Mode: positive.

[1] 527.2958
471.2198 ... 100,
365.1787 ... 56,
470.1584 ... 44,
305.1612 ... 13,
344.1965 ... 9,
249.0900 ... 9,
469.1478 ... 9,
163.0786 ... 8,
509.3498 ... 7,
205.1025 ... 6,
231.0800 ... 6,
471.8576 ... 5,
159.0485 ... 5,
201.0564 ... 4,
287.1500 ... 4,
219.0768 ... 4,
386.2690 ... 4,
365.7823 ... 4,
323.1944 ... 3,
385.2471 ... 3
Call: Tentative composition C31H43O7+. This scan alone may not settle the call. Some main peaks are unassigned, so the spectrum may be mixed. RT 1162 s.

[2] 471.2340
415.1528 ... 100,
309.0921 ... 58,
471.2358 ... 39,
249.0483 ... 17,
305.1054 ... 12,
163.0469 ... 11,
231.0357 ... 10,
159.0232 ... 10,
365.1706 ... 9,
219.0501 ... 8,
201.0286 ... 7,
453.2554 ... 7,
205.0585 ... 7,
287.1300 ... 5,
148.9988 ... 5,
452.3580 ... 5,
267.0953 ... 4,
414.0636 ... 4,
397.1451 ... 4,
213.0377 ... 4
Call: Composition C27H35O7+; not identified further. This scan alone may not settle the call. Some main peaks are unassigned, so the spectrum may be mixed. RT 1168 s.

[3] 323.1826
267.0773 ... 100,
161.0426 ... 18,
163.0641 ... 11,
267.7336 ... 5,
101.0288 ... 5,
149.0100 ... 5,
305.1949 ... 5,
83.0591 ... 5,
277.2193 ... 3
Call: Tentative composition C18H27O5+. This scan alone may not settle the call. Some main peaks are unassigned, so the spectrum may be mixed. RT 1168 s.

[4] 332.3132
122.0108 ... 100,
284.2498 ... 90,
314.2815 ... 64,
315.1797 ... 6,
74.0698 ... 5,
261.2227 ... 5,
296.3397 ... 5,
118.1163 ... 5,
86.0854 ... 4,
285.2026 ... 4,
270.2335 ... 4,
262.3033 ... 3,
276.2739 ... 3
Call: Tentative composition C19H42NO3+. This scan alone may not settle the call. RT 1172 s.

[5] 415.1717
119.0693 ... 100 (C5H11O3+),
295.0942 ... 26 (C18H15O4+ (C5H12O3 lost)),
415.1762 ... 20 (C23H27O7+ precursor),
309.1101 ... 15 (C19H17O4+ (C4H10O3 lost)),
249.0550 ... 9,
277.0651 ... 8,
126.9976 ... 8,
397.1928 ... 7,
159.0367 ... 7,
107.0431 ... 6,
219.0664 ... 6,
231.0703 ... 6,
133.0133 ... 5,
201.0394 ... 4,
279.0846 ... 3
Call: Composition C23H27O7+; not identified further. This scan alone may not settle the call. RT 1172 s.

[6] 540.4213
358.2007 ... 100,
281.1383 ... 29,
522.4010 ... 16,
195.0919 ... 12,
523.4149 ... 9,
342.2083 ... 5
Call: Tentative composition C31H58NO6+. This scan alone may not settle the call. Some main peaks are unassigned, so the spectrum may be mixed. RT 1173 s.

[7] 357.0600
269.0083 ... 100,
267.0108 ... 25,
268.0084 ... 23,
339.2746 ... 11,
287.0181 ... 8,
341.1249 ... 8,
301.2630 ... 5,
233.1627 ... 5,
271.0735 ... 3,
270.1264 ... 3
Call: Reads as inorganic or metal-containing ion. This scan alone may not settle the call. RT 1185 s.

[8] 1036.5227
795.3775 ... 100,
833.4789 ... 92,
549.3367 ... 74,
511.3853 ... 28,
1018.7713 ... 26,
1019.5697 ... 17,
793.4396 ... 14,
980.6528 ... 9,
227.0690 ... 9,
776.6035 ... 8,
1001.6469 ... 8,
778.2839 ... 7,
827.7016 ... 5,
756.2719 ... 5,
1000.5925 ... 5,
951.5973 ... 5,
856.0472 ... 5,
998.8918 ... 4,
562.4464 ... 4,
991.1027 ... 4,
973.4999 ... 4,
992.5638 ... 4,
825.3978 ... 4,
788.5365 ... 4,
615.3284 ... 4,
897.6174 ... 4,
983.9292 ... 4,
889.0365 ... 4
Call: Tentative composition C49H82NO22+. This scan alone may not settle the call. RT 1186 s.

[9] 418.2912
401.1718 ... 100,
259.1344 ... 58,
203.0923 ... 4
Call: Tentative composition C25H40NO4+. This scan alone may not settle the call. Some main peaks are unassigned, so the spectrum may be mixed. RT 1188 s.

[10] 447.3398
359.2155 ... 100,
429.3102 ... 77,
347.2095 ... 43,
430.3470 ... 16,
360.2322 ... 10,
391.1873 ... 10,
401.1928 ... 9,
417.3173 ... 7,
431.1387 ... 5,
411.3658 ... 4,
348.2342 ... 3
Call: Tentative composition C26H48NaO4+. This scan alone may not settle the call. Some main peaks are unassigned, so the spectrum may be mixed. RT 1189 s.

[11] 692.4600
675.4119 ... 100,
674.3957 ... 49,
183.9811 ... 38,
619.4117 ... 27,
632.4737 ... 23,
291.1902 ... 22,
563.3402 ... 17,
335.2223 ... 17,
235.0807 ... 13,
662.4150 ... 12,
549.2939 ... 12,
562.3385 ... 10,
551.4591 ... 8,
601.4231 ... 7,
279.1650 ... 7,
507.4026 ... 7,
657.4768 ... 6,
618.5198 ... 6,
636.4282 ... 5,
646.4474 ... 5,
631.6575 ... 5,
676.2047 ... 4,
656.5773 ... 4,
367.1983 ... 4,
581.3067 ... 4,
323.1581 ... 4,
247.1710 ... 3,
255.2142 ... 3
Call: Tentative composition C41H62N3O6+. This scan alone may not settle the call. Some main peaks are unassigned, so the spectrum may be mixed. RT 1191 s.

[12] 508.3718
367.2569 ... 100 (C18H40O5P+ (C8H15NO lost)),
104.0772 ... 22,
490.3518 ... 18,
452.2456 ... 13,
245.0428 ... 9,
491.2893 ... 9,
246.0520 ... 7,
421.2830 ... 6,
464.2801 ... 4,
396.1866 ... 4
Call: Tentative composition C26H55NO6P+. RT 1198 s.

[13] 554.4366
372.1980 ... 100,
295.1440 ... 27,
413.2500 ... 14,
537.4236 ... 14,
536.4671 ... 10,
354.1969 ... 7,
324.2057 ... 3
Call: Tentative composition C32H60NO6+. This scan alone may not settle the call. Some main peaks are unassigned, so the spectrum may be mixed. RT 1198 s.

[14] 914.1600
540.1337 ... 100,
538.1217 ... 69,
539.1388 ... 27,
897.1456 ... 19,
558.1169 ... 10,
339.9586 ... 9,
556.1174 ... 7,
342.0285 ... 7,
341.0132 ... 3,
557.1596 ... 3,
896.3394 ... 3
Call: Tentative composition C27H45N7O20P3S+. What was isolated is the M+2 isotope of that ion. RT 1202 s.

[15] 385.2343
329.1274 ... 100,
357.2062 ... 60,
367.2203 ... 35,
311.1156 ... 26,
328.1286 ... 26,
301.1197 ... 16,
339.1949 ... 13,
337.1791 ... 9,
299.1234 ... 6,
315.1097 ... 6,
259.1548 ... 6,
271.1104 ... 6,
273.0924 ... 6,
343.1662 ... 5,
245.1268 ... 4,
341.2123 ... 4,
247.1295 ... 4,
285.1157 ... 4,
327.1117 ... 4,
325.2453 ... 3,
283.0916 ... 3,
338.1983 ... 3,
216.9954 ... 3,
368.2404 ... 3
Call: Tentative composition C24H33O4+. This scan alone may not settle the call. Some main peaks are unassigned, so the spectrum may be mixed. RT 1205 s.

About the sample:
Source: Homo sapiens
MS platform: LTQ Orbitrap Velos
Preparation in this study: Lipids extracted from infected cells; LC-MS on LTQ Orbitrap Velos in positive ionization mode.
Sample metadata: method: lipidomics, positive ionization, LTQ Orbitrap Velos; time: 60 h post-infection; material: cells; strain: 2B4; treatment: icSARS-CoV delta ORF6 mutant infection; dose: MOI 5
Data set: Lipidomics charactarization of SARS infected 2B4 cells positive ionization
Tags: proteomics
